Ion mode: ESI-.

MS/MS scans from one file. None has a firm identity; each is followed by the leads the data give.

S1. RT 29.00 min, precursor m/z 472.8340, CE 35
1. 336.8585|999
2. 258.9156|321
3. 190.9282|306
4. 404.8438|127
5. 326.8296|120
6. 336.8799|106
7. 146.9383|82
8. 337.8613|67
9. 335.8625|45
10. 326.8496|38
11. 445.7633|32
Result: Reads as inorganic or metal-containing ion.

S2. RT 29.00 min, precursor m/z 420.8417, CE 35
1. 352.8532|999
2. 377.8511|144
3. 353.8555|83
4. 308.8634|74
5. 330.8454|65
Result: Reads as inorganic or metal-containing ion.

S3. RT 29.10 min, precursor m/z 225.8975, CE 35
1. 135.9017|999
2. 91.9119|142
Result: Reads as inorganic or metal-containing ion.

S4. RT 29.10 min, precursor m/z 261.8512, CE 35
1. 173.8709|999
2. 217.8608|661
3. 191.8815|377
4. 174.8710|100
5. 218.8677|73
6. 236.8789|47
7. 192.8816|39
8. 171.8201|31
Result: Reads as inorganic or metal-containing ion.

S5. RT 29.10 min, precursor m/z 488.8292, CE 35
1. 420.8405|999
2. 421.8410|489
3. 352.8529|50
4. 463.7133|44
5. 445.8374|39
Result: Reads as inorganic or metal-containing ion.

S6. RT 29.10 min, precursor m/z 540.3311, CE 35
1. 480.3088|999 (C23H47NO7P- (C2H4O2 lost))
2. 481.3122|223
3. 391.9856|125
4. 472.8310|52
5. 326.9029|36
Result: Ion formula probably C25H51NO9P-. A better scan would help confirm this.

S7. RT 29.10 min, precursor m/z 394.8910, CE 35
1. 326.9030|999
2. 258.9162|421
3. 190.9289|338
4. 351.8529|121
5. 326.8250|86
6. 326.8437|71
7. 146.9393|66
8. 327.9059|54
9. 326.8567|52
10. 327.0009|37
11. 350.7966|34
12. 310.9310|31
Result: Reads as inorganic or metal-containing ion.

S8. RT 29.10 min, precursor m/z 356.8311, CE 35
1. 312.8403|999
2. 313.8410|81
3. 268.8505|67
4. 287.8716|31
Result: Reads as inorganic or metal-containing ion.

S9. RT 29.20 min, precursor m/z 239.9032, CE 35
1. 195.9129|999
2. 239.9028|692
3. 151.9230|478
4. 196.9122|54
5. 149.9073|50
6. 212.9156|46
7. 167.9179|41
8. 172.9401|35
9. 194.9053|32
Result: Reads as inorganic or metal-containing ion.

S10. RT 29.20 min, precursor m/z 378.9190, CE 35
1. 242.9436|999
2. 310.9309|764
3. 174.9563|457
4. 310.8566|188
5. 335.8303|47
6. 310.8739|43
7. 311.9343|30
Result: Reads as inorganic or metal-containing ion.

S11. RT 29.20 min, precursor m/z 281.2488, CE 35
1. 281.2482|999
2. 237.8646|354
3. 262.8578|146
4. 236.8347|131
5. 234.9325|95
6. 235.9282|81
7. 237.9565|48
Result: Ion formula probably C18H33O2-.

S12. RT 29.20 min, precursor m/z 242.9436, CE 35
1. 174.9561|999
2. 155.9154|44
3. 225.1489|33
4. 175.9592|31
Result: Reads as inorganic or metal-containing ion.

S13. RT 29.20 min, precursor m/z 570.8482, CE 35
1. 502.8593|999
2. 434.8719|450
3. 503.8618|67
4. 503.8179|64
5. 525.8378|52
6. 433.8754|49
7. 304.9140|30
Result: Reads as inorganic or metal-containing ion.

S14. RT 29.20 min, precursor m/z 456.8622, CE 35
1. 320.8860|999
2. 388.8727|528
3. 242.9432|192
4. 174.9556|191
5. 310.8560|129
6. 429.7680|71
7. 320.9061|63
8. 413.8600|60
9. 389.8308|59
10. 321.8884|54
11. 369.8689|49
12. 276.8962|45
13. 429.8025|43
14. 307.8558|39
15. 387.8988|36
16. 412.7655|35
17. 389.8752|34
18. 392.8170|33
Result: Reads as inorganic or metal-containing ion.

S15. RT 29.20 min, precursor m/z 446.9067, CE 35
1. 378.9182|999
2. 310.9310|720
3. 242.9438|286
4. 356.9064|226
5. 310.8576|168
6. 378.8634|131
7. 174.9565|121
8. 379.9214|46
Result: Reads as inorganic or metal-containing ion.

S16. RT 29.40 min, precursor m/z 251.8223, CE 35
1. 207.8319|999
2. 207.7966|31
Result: Reads as inorganic or metal-containing ion.

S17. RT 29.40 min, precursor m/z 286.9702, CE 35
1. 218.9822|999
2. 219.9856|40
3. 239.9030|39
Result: Reads as inorganic or metal-containing ion.

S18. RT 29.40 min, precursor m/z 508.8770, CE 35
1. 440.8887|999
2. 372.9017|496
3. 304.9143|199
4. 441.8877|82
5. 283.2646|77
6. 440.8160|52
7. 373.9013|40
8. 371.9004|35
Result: Reads as inorganic or metal-containing ion.

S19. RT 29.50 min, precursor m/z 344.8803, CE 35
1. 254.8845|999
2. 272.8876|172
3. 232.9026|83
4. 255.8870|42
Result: Reads as inorganic or metal-containing ion.

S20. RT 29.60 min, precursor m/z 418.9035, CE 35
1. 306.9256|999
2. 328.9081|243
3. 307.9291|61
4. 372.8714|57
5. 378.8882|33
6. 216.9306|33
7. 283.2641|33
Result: Reads as inorganic or metal-containing ion.

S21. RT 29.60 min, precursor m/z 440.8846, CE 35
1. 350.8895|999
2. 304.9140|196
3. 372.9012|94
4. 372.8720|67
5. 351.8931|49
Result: Reads as inorganic or metal-containing ion.

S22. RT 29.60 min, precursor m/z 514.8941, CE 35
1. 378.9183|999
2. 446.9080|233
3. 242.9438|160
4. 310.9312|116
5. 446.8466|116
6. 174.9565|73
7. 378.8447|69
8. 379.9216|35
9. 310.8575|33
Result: Reads as inorganic or metal-containing ion.

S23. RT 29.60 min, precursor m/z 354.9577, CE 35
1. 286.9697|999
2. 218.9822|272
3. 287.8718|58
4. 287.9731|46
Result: Reads as inorganic or metal-containing ion.

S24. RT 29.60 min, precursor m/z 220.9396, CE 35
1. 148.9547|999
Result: Reads as inorganic or metal-containing ion.

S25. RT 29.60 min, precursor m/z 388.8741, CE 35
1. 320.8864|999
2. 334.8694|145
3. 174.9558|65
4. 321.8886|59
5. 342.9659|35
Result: Reads as inorganic or metal-containing ion.
